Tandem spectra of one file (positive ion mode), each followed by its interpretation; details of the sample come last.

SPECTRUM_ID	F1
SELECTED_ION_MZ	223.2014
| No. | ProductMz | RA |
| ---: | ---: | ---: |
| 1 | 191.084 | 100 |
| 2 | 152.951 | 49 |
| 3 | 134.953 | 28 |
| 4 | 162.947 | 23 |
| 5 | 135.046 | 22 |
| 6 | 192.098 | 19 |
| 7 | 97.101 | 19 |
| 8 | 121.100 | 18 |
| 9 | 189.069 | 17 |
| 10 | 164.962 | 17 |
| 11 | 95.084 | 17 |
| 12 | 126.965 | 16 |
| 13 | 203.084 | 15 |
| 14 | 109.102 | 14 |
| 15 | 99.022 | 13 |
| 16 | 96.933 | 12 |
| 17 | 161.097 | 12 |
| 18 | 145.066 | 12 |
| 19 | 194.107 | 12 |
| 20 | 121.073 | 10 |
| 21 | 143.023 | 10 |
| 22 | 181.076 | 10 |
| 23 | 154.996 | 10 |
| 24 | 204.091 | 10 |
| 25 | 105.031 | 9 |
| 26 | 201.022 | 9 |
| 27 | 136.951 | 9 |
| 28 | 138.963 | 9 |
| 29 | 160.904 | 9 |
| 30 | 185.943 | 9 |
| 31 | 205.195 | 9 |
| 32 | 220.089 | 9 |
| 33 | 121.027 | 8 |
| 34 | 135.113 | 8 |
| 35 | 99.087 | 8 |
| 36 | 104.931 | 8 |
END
Unknown. RT 10.5 min.

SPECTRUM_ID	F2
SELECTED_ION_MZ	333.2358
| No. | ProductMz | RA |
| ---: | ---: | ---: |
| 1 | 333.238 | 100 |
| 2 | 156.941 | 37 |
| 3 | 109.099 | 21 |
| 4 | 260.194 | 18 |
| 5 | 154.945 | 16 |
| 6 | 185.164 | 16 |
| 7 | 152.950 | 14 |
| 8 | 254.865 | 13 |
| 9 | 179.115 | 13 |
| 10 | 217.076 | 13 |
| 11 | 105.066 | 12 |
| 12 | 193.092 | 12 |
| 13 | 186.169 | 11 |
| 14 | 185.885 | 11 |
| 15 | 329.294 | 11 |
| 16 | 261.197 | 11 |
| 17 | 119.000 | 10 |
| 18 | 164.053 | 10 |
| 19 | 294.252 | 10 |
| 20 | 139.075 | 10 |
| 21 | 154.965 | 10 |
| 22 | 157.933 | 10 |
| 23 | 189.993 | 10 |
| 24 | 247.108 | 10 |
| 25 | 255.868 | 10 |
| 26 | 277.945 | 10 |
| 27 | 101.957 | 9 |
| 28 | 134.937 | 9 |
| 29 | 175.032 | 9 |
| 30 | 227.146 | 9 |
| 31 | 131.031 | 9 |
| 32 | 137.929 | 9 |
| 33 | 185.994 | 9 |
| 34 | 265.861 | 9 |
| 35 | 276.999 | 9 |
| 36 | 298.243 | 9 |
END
Ion formula C19H34NaO3+; adduct and structure open. This ion alone may not settle the call. Much of the strong signal is not assigned to this ion. RT 11.7 min.

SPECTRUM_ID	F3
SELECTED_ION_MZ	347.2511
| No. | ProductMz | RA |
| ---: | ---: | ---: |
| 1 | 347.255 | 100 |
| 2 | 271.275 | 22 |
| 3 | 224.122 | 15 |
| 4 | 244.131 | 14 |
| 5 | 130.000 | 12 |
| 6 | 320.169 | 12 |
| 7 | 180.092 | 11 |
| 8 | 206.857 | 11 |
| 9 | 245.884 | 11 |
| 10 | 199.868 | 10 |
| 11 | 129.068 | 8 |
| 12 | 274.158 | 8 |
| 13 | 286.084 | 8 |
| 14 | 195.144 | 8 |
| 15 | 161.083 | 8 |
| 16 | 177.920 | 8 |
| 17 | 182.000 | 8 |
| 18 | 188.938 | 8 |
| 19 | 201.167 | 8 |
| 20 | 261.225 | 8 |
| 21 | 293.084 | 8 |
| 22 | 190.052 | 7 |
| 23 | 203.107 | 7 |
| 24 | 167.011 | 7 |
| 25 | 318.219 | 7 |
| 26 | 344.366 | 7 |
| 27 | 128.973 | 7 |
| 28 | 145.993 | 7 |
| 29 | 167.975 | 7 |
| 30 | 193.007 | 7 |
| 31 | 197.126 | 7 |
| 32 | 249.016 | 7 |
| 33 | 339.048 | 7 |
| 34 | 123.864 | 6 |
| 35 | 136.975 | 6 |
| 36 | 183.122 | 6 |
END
Ion formula probably C20H36NaO3+. This ion alone may not settle the call. RT 12.0 min.

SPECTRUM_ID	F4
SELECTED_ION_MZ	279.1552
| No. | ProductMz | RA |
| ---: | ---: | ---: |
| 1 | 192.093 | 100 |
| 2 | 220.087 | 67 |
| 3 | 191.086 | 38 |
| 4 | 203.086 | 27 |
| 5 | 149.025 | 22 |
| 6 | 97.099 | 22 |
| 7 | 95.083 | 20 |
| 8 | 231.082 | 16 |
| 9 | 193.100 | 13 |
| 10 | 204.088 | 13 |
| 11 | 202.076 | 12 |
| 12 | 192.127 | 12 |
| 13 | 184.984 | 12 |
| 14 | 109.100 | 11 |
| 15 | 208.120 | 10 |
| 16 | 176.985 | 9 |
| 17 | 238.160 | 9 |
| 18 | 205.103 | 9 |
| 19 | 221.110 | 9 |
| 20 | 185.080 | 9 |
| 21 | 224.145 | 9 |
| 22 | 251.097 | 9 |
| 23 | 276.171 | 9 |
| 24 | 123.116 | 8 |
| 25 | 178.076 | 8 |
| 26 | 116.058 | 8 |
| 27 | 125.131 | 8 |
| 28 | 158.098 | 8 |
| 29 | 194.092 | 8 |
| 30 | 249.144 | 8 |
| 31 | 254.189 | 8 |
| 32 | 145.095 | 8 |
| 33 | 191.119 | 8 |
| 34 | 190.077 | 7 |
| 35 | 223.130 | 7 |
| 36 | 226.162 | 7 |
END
By mass alone: 145.095 C6H13N2O2+, 125.131 C9H17+, 97.099 C7H13+. RT 14.5 min.

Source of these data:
Source: Photorhabdus or Xenorhabdus
MS platform: impact
Preparation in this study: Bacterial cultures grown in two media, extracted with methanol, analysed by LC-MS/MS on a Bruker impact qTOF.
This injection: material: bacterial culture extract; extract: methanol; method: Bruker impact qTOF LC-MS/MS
Data set: PhotoXeno Thai screen
Tags: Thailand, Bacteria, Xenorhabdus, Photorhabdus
